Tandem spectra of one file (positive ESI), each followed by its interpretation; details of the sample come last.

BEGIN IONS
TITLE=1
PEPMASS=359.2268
70.066 37 C4H8N+
72.083 100
86.098 66 C5H12N+
87.101 31
131.124 29
143.117 90 C7H15N2O+
171.109 37
189.125 49 C8H17N2O3+
244.152 33
246.117 32
END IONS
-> Ion formula probably C16H31N4O5+. The call may need more than this one scan. Estimated probability 0.71. Eluted at 145 s.
Ranked candidates for C16H30N4O5 [M+H]+: Gln-Val-Leu, CC(C)CC(NC(=O)C(NC(=O)C(N)CCC(N)=O)C(C)C)C(=O)O (0.10); something else (0.90)

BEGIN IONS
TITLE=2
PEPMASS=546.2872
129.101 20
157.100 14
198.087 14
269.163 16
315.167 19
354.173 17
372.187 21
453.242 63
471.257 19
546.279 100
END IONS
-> Losses from the precursor: C2H5NO2 to 471.257. Formula: undetermined. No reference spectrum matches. Eluted at 142 s.

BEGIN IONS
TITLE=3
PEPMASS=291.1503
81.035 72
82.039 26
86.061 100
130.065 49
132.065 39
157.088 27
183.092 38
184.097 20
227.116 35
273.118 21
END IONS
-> Fragments with one fitting formula: 132.065 C5H10NO3+, 130.065 C9H8N+, 86.061 C4H8NO+, 81.035 C5H5O+. Commonly read as 130.065 (indole methylene), though other structures fit. Formula: undetermined. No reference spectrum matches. Eluted at 147 s.

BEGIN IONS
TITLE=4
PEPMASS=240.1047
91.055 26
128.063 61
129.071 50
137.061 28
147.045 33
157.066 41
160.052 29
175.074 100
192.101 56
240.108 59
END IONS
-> Losses from the precursor: CH4S to 192.101. Fragments with one fitting formula: 129.071 C10H9+, 91.055 C7H7+. Commonly read as 91.055 (benzyl or tropylium), though other structures fit. Ranked ion formulas (unconfirmed): C12H18NO2S+, score 0.50. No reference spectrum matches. Eluted at 147 s.

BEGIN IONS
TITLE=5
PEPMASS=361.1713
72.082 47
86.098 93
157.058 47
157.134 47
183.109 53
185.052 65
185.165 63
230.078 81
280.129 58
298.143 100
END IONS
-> Fragments with one fitting formula: 157.134 C8H17N2O+, 72.082 C4H10N+. Formula: undetermined. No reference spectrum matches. Eluted at 140 s.

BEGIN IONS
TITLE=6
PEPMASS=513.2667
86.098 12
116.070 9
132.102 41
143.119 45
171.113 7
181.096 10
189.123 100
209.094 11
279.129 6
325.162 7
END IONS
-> Fragments with one fitting formula: 143.119 C7H15N2O+, 116.070 C5H10NO2+. Ranked ion formulas (unconfirmed): C28H35F2N4O3+, score 0.14. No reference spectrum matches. Eluted at 145 s.

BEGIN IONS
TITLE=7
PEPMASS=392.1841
86.097 46 C5H12N+
166.053 61 C5H12NO3S+
169.135 18 C9H17N2O+
199.180 27 C11H23N2O+
217.138 20 C10H21N2OS+
231.141 18 C12H23O2S+
279.137 23 C11H23N2O4S+
308.167 18
356.188 100
374.203 21
END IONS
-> Likely formula C16H29N3O6S ([M+H]+, ion C16H30N3O6S+). Estimated probability 0.91. Eluted at 143 s.

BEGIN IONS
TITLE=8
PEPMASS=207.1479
133.075 12 C8H9N2+
135.091 9 C8H11N2+
147.091 11 C9H11N2+
148.101 7
163.124 13 C10H15N2+
164.091 22
177.103 42 C10H13N2O+
189.133 11
192.126 32 C11H16N2O+•
207.148 100 C12H19N2O+ (precursor)
END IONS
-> Ion formula probably C12H19N2O+. Estimated probability 0.57. Eluted at 145 s.
Ranked candidates for C12H18N2O [M+H]+: Agrocybenine, CC1=C2NC(C)(C)CC2=NC(C)(C)C1=O (0.45); something else (0.55)

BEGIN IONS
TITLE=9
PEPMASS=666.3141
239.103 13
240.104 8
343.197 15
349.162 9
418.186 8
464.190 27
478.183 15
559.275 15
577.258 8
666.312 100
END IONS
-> Formula: undetermined. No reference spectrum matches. Eluted at 146 s.

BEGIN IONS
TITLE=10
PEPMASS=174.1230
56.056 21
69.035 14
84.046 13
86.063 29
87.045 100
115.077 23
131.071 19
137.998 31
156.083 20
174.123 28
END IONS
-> The ion is C7H16N3O2+. This scan alone may not settle the call. Eluted at 142 s.

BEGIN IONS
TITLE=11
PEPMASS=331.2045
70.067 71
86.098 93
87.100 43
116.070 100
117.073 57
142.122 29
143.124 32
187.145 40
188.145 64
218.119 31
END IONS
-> The ion is C15H28N3O5+. The selected precursor is its M+1 isotope peak. Eluted at 146 s.

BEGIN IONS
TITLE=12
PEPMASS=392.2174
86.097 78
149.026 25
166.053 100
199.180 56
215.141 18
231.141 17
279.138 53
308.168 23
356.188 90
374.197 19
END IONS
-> Fragments with one fitting formula: 86.097 C5H12N+. Commonly read as 86.097 (leucine or isoleucine immonium), though other structures fit. Formula: undetermined. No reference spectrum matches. Eluted at 145 s.

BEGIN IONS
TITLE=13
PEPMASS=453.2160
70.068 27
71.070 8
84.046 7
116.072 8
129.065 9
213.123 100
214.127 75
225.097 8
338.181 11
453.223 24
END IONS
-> Likely formula C20H29N5O7 ([M+H]+, ion C20H30N5O7+). The selected precursor is its M+1 isotope peak. Estimated probability 0.80. Eluted at 140 s.

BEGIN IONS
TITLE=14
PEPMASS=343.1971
70.067 100
86.097 31 C5H12N+
116.072 18 C5H10NO2+
127.088 30 C6H11N2O+
143.117 20 C7H15N2O+
155.081 85 C7H11N2O2+
180.067 15 C12H8N2+•
268.161 22
280.135 14
343.196 42 C15H27N4O5+ (precursor)
END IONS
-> Likely formula C15H26N4O5 ([M+H]+, ion C15H27N4O5+). This scan alone may not settle the call. Estimated probability 0.92. Eluted at 147 s.

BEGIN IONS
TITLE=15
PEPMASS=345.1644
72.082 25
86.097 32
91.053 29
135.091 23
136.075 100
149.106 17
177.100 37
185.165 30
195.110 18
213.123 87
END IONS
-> Losses from the precursor: C5H8O4 to 213.123. Fragments with one fitting formula: 135.091 C8H11N2+, 86.097 C5H12N+. Commonly read as 86.097 (leucine or isoleucine immonium), though other structures fit. Ranked ion formulas (unconfirmed): C15H25N2O7+, score 0.15. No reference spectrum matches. Eluted at 139 s.

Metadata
Source given for the study: vinegar
Acquired on: Agilent 5977B,  TripleTOF5600
Material: commercial vinegar
Project: Comprehensive Metabolomic Comparison of Five Cereal Vinegars Using Non-Targeted and Chemical Isotope Labeling LC-MS Analysis
Keywords: GC-MS, LC-MS
